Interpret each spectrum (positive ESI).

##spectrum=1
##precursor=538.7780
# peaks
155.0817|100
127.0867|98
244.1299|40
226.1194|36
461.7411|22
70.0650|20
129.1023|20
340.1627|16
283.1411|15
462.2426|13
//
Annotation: By mass alone: 155.0817 C7H11N2O2+, 129.1023 C6H13N2O+, 127.0867 C6H11N2O+, 70.0650 C4H8N+. Formula: undetermined. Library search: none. Retention 34 s.

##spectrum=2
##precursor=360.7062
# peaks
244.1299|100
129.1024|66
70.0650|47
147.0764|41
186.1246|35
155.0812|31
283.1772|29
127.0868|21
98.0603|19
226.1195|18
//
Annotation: By mass alone: 147.0764 C5H11N2O3+, 129.1024 C6H13N2O+, 127.0868 C6H11N2O+, 98.0603 C5H8NO+, 70.0650 C4H8N+. Formula: undetermined. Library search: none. Retention 34 s.

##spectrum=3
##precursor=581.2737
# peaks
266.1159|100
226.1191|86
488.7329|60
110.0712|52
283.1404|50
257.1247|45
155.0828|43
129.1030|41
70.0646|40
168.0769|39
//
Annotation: By mass alone: 168.0769 C7H10N3O2+, 129.1030 C6H13N2O+, 110.0712 C5H8N3+, 70.0646 C4H8N+. Formula: undetermined. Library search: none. Retention 35 s.

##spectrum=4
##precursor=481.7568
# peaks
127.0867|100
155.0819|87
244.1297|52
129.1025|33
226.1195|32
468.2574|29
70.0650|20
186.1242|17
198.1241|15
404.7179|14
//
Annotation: By mass alone: 155.0819 C7H11N2O2+, 129.1025 C6H13N2O+, 127.0867 C6H11N2O+, 70.0650 C4H8N+. Formula: undetermined. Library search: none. Retention 35 s.

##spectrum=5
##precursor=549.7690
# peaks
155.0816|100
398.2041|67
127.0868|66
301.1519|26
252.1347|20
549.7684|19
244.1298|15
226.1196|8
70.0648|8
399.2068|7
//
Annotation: By mass alone: 155.0816 C7H11N2O2+, 127.0868 C6H11N2O+, 70.0648 C4H8N+. Formula: undetermined. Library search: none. Retention 37 s.

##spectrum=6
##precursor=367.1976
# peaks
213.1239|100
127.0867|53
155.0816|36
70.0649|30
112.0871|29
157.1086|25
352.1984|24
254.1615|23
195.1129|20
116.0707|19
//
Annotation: [M+H]+ of C17H26N4O5; probably NCC(=O)N1CCCC1C(=O)N1CCCC1C(=O)N1CCCC1C(=O)O or a near isomer. Class: Polypeptides. Retention 38 s.
Possible structures for C17H26N4O5 [M+H]+ (probability): NCC(=O)N1CCCC1C(=O)N1CCCC1C(=O)N1CCCC1C(=O)O, p=77% | not listed, p=23%
Annotated peaks: 70.0649 C4H8N+ | 112.0871 C5H10N3+ | 116.0707 C5H10NO2+ | 127.0867 C6H11N2O+ | 155.0816 C7H11N2O2+ | 157.1086 C6H13N4O+ | 195.1129 C10H15N2O2+ | 213.1239 C10H17N2O3+

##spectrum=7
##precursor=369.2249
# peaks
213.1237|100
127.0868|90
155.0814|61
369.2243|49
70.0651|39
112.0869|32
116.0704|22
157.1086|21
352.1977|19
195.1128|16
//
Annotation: [M+H]+ of C16H28N6O4; probably H-arg-pro-pro-oh sulfate salt, NC(N)=NCCCC(N)C(=O)N1CCCC1C(=O)N1CCCC1C(=O)O or a near isomer. Class: Polypeptides. Retention 39 s.
Possible structures for C16H28N6O4 [M+H]+ (probability): H-arg-pro-pro-oh sulfate salt, NC(N)=NCCCC(N)C(=O)N1CCCC1C(=O)N1CCCC1C(=O)O, p=77% | not listed, p=23%
Annotated peaks: 70.0651 C4H8N+ | 112.0869 C5H10N3+ | 116.0704 C5H10NO2+ | 127.0868 C6H11N2O+ | 155.0814 C7H11N2O2+ | 157.1086 C6H13N4O+ | 195.1128 C10H15N2O2+ | 213.1237 C10H17N2O3+ | 352.1977 C16H26N5O4+ (loss of NH3) | 369.2243 C16H29N6O4+ (precursor)

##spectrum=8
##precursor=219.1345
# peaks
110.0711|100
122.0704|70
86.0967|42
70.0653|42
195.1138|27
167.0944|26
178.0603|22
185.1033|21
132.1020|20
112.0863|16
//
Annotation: Composition C9H19N2O4+; not identified further. This scan alone may not settle the call. Retention 42 s.

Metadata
Source: Homo sapiens
Mass spectrometer: maXis
Sample metadata: material: saliva; time: time point 5; extract: methanol
Dataset: SEED - Saliva Metabolomics
Keywords: SEED, Saliva
